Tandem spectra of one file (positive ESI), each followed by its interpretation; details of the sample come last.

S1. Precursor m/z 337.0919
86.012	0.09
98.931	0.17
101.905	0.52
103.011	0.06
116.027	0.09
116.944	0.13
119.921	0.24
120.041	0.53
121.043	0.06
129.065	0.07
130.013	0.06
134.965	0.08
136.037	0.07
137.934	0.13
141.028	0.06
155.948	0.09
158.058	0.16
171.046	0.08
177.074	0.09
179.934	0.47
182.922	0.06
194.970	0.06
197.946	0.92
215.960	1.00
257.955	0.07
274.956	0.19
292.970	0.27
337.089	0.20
Reads as metal adduct ion. Confidence 0.54. Eluted at 2.0 min.

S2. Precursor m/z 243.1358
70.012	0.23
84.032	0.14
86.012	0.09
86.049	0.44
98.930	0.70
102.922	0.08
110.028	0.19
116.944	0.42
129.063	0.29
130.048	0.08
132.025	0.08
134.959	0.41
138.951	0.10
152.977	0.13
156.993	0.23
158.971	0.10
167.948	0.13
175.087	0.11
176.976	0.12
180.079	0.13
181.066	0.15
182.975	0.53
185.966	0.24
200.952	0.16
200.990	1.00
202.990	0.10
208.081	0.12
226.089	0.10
Ion formula probably C11H19N2O4+. The call may need more than this one scan. Much of the strong signal is not assigned to this ion. Eluted at 0.4 min.

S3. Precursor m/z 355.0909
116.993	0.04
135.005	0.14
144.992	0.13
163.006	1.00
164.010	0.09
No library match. Formula candidates: C16H14F3N2O4+, score 0.36. Eluted at 0.9 min.

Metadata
Species: Akkermansia muciniphila
MS platform: impact HD
Study design: Human gut bacteria were grown anaerobically in diluted BHI supplemented with coffee extract or a chemical mixture to study microbial biotransformation. Cultures of four species are compared with uninoculated medium controls and unsupplemented cultures.
Extract: 50% methanol-water
Medium: diluted BHI
Strain: ATCC BAA-835
Time: 48 h
Setting: anaerobic
Treatment: coffee extract
Dataset: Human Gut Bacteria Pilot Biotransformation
